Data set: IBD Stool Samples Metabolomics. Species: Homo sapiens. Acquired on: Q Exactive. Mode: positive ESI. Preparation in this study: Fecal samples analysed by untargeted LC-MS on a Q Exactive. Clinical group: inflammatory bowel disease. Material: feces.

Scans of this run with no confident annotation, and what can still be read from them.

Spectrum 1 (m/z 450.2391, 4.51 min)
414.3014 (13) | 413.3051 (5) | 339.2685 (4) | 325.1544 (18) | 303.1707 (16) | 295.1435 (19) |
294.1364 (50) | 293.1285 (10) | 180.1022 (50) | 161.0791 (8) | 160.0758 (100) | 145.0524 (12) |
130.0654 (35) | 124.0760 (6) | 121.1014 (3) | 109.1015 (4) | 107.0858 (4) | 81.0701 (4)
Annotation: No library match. Ranked ion formulas (unconfirmed): C26H32N3O4+ 0.78. Top candidate: [M+H]+ of C26H31N3O4. Assuming C26H32N3O4+: fragment formulas: 325.1544 C19H21N2O3+, 303.1707 C17H23N2O3+, 293.1285 C18H17N2O2+, 180.1022 C10H14NO2+, 160.0758 C10H10NO+, 130.0654 C9H8N+, 124.0760 C7H10NO+, 109.1015 C8H13+.

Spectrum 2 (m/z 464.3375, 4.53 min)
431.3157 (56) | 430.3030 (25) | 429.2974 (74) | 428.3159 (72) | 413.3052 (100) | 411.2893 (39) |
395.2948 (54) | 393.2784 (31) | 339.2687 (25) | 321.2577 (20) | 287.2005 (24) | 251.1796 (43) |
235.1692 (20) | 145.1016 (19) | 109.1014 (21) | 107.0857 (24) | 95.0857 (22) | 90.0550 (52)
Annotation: Ion formula C27H46NO5+; adduct and structure open.
Assigned peaks: 428.3159: C27H42NO3+ (2 H2O lost); 411.2893: C27H39O3+ (2 H2O + NH3 lost); 393.2784: C27H37O2+ (H9NO3 lost); 339.2687: C24H35O+; 321.2577: C24H33+; 287.2005: C19H27O2+; 251.1796: C19H23+; 235.1692: C15H23O2+; 145.1016: C11H13+; 109.1014: C8H13+; 107.0857: C8H11+; 95.0857: C7H11+; 90.0550: C3H8NO2+

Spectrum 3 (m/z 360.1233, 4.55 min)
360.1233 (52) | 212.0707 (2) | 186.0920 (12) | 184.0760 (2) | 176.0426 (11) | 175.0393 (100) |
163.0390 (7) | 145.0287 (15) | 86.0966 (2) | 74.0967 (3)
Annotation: Ion C22H18NO4+, likely [M+H]+ of C22H17NO4; structure open.
Assigned peaks: 360.1233: precursor; 186.0920: C12H12NO+; 175.0393: C10H7O3+; 163.0390: C9H7O3+; 145.0287: C9H5O2+
Ranked candidates for C22H17NO4 [M+H]+: 3-(1,3-benzodioxol-5-yl)-N-(4-phenoxyphenyl)prop-2-enamide, O=C(C=Cc1ccc2c(c1)OCO2)Nc1ccc(Oc2ccccc2)cc1, p=17%; 3-(1,3-benzodioxol-5-yl)-N-(3-phenoxyphenyl)prop-2-enamide, O=C(C=Cc1ccc2c(c1)OCO2)Nc1cccc(Oc2ccccc2)c1, p=7%; other, p=76%

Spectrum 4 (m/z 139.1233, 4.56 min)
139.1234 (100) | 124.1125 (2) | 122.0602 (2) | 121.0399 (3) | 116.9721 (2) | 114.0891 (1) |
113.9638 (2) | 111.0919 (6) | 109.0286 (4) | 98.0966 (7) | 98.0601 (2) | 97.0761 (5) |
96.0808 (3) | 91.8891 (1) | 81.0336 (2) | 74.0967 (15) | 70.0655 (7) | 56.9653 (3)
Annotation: Best ion formula, uncertain: C8H15N2+. A better scan would help confirm this.
Assigned peaks: 139.1234: precursor; 111.0919: C6H11N2+ (C2H4 lost); 98.0966: C6H12N+ (C2H3N lost); 97.0761: C5H9N2+ (C3H6 lost); 96.0808: C6H10N+ (C2H5N lost); 74.0967: C4H12N+ (C4H3N lost); 70.0655: C4H8N+ (C4H7N lost)

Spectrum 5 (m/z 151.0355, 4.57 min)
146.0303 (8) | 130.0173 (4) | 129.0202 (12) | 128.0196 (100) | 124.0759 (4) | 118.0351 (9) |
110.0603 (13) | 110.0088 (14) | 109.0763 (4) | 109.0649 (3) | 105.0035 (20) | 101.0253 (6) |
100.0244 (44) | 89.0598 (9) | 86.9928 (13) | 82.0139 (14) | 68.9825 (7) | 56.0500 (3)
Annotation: Likely magnesium adduct ion: MgC5H7N2O2+.

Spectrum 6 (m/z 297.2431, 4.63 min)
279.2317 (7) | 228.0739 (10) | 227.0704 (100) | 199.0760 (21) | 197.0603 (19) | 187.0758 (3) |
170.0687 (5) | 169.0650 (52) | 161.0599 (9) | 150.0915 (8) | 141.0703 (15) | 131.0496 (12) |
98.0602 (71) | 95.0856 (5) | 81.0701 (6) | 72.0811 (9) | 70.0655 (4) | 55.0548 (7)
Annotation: Ion formula C18H33O3+; adduct and structure open. A better scan would help confirm this. Some main peaks are unassigned, so the spectrum may be mixed.

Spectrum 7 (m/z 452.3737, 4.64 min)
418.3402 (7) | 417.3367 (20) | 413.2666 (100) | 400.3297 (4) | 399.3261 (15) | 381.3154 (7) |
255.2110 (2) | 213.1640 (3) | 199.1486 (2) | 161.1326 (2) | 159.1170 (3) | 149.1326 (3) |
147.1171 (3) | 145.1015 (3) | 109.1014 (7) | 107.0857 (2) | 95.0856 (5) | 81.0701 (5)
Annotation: Best ion formula, uncertain: C27H50NO4+. Some main peaks are unassigned, so the spectrum may be mixed.

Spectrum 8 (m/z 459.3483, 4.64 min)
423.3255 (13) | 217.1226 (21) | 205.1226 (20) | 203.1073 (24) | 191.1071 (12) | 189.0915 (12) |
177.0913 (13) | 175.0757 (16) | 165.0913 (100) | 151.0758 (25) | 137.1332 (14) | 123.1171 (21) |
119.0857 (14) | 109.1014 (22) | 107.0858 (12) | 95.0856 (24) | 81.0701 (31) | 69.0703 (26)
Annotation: Best ion formula, uncertain: C29H47O4+. Likely class: Prenol lipids.
Assigned peaks: 423.3255: C29H43O2+ (2 H2O lost); 217.1226: C14H17O2+; 205.1226: C13H17O2+; 203.1073: C13H15O2+; 191.1071: C12H15O2+; 189.0915: C12H13O2+; 177.0913: C11H13O2+; 175.0757: C11H11O2+; 165.0913: C10H13O2+; 151.0758: C9H11O2+; 137.1332: C10H17+; 123.1171: C9H15+; 119.0857: C9H11+; 109.1014: C8H13+; 107.0858: C8H11+; 95.0856: C7H11+; 81.0701: C6H9+; 69.0703: C5H9+

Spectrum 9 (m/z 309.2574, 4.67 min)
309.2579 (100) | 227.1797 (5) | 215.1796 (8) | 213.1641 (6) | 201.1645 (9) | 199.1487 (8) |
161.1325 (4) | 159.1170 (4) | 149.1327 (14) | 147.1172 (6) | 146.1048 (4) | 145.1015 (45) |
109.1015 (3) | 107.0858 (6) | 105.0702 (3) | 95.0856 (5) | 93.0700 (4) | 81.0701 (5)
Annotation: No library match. Ranked ion formulas (unconfirmed): C23H33+ 0.65. Assuming C23H33+: fragments: 227.1797 C17H23+, 215.1796 C16H23+, 213.1641 C16H21+, 201.1645 C15H21+, 199.1487 C15H19+, 161.1325 C12H17+, 159.1170 C12H15+, 149.1327 C11H17+, 147.1172 C11H15+, 145.1015 C11H13+, 109.1015 C8H13+, 107.0858 C8H11+, 105.0702 C8H9+, 95.0856 C7H11+, 93.0700 C7H9+, 81.0701 C6H9+.

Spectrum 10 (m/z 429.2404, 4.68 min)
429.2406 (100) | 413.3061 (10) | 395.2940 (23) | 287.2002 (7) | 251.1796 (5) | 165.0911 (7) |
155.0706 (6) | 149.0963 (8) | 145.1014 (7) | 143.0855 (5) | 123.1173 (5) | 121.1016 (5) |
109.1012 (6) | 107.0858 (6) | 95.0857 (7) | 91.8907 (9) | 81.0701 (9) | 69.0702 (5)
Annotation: Best ion formula, uncertain: C24H38KO4+. A better scan would help confirm this.
Assigned peaks: 429.2406: precursor; 287.2002: C19H27O2+; 165.0911: C10H13O2+; 155.0706: C8H11O3+; 149.0963: C10H13O+; 145.1014: C11H13+; 143.0855: C11H11+; 123.1173: C9H15+; 121.1016: C9H13+; 109.1012: C8H13+; 107.0858: C8H11+; 95.0857: C7H11+; 81.0701: C6H9+; 69.0702: C5H9+

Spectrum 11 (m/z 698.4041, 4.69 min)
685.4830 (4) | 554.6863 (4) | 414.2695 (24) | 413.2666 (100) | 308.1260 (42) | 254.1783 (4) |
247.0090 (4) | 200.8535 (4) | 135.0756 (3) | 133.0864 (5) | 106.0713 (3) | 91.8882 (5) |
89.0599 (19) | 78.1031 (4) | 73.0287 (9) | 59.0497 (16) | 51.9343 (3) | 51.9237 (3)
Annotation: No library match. No confident formula. Low-mass fragments fit 89.0599 C4H9O2+, 73.0287 C3H5O2+, 59.0497 C3H7O+. Often a marker: 89.0599 (polyethylene glycol unit); isomers are possible.

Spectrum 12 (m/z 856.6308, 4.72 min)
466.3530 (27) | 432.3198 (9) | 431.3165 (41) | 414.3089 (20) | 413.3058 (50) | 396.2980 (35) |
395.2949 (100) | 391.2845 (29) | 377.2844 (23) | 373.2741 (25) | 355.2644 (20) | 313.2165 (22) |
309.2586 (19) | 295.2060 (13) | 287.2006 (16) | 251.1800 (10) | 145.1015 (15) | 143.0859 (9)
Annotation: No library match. No confident formula. Low-mass fragments fit 145.1015 C11H13+, 143.0859 C11H11+.

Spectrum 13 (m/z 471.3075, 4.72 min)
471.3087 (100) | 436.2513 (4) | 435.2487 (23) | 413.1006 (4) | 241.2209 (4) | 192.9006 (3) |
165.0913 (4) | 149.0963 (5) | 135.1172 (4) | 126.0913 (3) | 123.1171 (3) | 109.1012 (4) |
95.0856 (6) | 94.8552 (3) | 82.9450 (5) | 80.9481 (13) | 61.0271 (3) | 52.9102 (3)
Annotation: Best ion formula, uncertain: C27H44NaO5+. This ion alone may not settle the call.

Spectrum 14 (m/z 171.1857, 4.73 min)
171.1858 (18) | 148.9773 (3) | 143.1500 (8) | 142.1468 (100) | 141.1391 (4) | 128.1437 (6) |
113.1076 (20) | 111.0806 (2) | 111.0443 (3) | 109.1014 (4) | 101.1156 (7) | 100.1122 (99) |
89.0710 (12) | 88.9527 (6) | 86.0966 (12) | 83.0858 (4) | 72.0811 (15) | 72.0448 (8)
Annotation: Ion C10H23N2+, likely [M+H]+ of C10H22N2; structure open.
Assigned peaks: 171.1858: precursor; 128.1437: C8H18N+ (C2H5N lost); 113.1076: C6H13N2+ (C4H10 lost); 100.1122: C6H14N+ (C4H9N lost); 86.0966: C5H12N+ (C5H11N lost); 83.0858: C6H11+ (C4H12N2 lost); 72.0811: C4H10N+ (C6H13N lost)
Ranked candidates for C10H22N2 [M+H]+: N,N,N',N'-tetraethylethene-1,2-diamine, CCN(C=CN(CC)CC)CC, p=17%; other, p=83%

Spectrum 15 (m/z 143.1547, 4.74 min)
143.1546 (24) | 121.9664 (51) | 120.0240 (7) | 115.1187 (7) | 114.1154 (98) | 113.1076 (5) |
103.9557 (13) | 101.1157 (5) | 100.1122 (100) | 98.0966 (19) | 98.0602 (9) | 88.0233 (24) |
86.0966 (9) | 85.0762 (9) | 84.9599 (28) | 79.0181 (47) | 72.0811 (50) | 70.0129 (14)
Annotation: Ion C8H19N2+, likely [M+H]+ of C8H18N2; structure open.
Assigned peaks: 143.1546: precursor; 113.1076: C6H13N2+ (C2H6 lost); 100.1122: C6H14N+ (C2H5N lost); 98.0966: C6H12N+ (C2H7N lost); 86.0966: C5H12N+ (C3H7N lost); 85.0762: C4H9N2+ (C4H10 lost); 72.0811: C4H10N+ (C4H9N lost)

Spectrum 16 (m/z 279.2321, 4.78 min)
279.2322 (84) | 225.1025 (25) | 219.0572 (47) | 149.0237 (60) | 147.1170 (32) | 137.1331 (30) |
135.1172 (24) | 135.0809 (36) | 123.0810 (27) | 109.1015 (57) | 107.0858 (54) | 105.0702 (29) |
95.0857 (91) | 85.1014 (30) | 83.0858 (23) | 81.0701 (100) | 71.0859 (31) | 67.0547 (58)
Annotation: Tentatively the lipid FA 18:2;O (C18H32O3, [M+H-H2O]+).
Assigned peaks: 279.2322: precursor; 147.1170: C11H15+; 137.1331: C10H17+; 135.1172: C10H15+; 135.0809: C9H11O+; 123.0810: C8H11O+; 109.1015: C8H13+; 107.0858: C8H11+; 105.0702: C8H9+; 95.0857: C7H11+; 85.1014: C6H13+; 83.0858: C6H11+; 81.0701: C6H9+; 71.0859: C5H11+; 67.0547: C5H7+

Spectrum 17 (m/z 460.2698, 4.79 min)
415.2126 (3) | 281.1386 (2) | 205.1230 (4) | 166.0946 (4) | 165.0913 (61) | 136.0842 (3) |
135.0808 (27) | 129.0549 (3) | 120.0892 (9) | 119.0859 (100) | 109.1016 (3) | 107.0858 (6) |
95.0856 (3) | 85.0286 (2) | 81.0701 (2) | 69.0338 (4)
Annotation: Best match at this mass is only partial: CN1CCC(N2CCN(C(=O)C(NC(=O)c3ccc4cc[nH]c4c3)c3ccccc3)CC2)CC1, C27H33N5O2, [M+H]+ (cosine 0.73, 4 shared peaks). No confident formula. Low-mass fragments fit 135.0808 C9H11O+, 119.0859 C9H11+, 107.0858 C8H11+.

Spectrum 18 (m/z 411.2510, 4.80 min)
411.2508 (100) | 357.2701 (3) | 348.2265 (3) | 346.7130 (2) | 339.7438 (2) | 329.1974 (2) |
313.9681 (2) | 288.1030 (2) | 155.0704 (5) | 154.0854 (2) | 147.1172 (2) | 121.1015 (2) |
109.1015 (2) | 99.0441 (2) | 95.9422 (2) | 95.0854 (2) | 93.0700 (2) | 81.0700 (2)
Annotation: Best ion formula, uncertain: C24H36NaO4+.
Assigned peaks: 411.2508: precursor; 155.0704: C8H11O3+; 147.1172: C11H15+; 121.1015: C9H13+; 109.1015: C8H13+; 99.0441: C5H7O2+; 95.0854: C7H11+; 93.0700: C7H9+; 81.0700: C6H9+

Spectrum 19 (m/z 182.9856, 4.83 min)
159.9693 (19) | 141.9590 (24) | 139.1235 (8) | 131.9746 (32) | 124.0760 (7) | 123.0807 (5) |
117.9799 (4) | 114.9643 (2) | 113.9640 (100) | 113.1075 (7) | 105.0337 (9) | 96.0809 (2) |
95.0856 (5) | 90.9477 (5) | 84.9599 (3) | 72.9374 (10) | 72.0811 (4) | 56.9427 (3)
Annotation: Likely inorganic or metal-containing ion.

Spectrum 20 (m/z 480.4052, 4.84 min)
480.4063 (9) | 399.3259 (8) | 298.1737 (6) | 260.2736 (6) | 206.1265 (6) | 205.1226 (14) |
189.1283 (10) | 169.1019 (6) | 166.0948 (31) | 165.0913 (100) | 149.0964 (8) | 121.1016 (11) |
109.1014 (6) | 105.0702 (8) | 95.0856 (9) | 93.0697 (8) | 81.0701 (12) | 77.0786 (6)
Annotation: Best ion formula, uncertain: C29H54NO4+.
Assigned peaks: 480.4063: precursor; 399.3259: C27H43O2+ (C2H11NO2 lost); 205.1226: C13H17O2+; 189.1283: C13H17O+; 169.1019: C13H13+; 165.0913: C10H13O2+; 149.0964: C10H13O+; 121.1016: C9H13+; 109.1014: C8H13+; 105.0702: C8H9+; 95.0856: C7H11+; 93.0697: C7H9+; 81.0701: C6H9+

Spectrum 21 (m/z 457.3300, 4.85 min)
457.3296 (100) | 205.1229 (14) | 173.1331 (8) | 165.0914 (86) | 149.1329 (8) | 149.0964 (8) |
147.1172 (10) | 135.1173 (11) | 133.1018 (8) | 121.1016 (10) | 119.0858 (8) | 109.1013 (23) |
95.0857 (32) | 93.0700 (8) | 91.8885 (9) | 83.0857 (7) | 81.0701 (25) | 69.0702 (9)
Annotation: Ion C29H45O4+, likely [M+H]+ of C29H44O4; structure open.
Assigned peaks: 457.3296: precursor; 205.1229: C13H17O2+; 173.1331: C13H17+; 165.0914: C10H13O2+; 149.1329: C11H17+; 149.0964: C10H13O+; 147.1172: C11H15+; 135.1173: C10H15+; 133.1018: C10H13+; 121.1016: C9H13+; 119.0858: C9H11+; 109.1013: C8H13+; 95.0857: C7H11+; 93.0700: C7H9+; 83.0857: C6H11+; 81.0701: C6H9+; 69.0702: C5H9+
Ranked candidates for C29H44O4 [M+H]+: CC(=CCCC(C)=CCCC1(C)CCc2c(C)c(O)c(C)c(C)c2O1)CCC=C(CO)CO, p=15%; CC(=CCCC1(C)CCc2c(C)c(O)c(C)c(C)c2O1)CCC=C(C)CCCC(C)C(=O)O (in silico), p=5%; other, p=80%

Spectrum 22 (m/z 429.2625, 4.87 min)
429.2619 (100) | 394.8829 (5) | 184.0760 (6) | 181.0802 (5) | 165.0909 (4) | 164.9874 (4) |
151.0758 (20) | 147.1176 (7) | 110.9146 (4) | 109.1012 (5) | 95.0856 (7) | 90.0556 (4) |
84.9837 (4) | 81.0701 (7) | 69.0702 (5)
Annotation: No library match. No confident formula. Low-mass fragments fit 151.0758 C9H11O2+, 147.1176 C11H15+, 109.1012 C8H13+, 95.0856 C7H11+, 90.0556 C3H8NO2+, 81.0701 C6H9+, 69.0702 C5H9+.

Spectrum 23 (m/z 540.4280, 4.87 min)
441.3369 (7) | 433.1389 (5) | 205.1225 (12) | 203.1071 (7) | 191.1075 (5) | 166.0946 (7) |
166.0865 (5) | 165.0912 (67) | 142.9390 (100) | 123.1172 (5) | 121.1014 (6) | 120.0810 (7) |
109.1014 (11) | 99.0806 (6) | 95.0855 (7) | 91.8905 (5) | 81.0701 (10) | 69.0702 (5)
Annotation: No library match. No confident formula. Low-mass fragments fit 121.1014 C9H13+, 120.0810 C8H10N+, 109.1014 C8H13+, 99.0806 C6H11O+, 95.0855 C7H11+, 81.0701 C6H9+, 69.0702 C5H9+.

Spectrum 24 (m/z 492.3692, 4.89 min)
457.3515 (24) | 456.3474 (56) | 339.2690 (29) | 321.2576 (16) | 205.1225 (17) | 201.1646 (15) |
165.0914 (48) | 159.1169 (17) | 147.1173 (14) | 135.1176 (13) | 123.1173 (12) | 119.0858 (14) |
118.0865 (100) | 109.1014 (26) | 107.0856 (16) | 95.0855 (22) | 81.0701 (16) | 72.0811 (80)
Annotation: [M+H]+ of C29H49NO5; a weak lead is Val-UDCA, CC(C)C(NC(=O)CCC(C)C1CCC2C3C(O)CC4CC(O)CCC4(C)C3CCC12C)C(=O)O or something close to it.
Assigned peaks: 456.3474: C29H46NO3+ (2 H2O lost); 205.1225: C13H17O2+; 201.1646: C15H21+; 165.0914: C10H13O2+; 159.1169: C12H15+; 147.1173: C11H15+; 135.1176: C10H15+; 123.1173: C9H15+; 119.0858: C9H11+; 118.0865: C5H12NO2+; 109.1014: C8H13+; 107.0856: C8H11+; 95.0855: C7H11+; 81.0701: C6H9+; 72.0811: C4H10N+

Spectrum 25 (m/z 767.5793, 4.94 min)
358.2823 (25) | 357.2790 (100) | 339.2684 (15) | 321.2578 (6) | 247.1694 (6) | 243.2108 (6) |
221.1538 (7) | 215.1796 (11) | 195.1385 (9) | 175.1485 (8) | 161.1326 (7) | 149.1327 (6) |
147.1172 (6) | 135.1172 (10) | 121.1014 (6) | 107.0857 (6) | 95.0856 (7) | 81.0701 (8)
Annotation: [M+H]+ of C48H78O7; a weak lead is CC(CCC(=O)OC1CCC2(C)C(CCC3C2CC(O)C2(C)C(C(C)CCC(=O)O)CCC32)C1)C1CCC2C3CCC4CC(O)CCC4(C)C3CC(O)C12C or something close to it. Likely class: Steroids and steroid derivatives.
Assigned peaks: 357.2790: C24H37O2+; 339.2684: C24H35O+; 321.2578: C24H33+; 247.1694: C16H23O2+; 243.2108: C18H27+; 221.1538: C14H21O2+; 215.1796: C16H23+; 195.1385: C12H19O2+; 175.1485: C13H19+; 161.1326: C12H17+; 149.1327: C11H17+; 147.1172: C11H15+; 135.1172: C10H15+; 121.1014: C9H13+; 107.0857: C8H11+; 95.0856: C7H11+; 81.0701: C6H9+
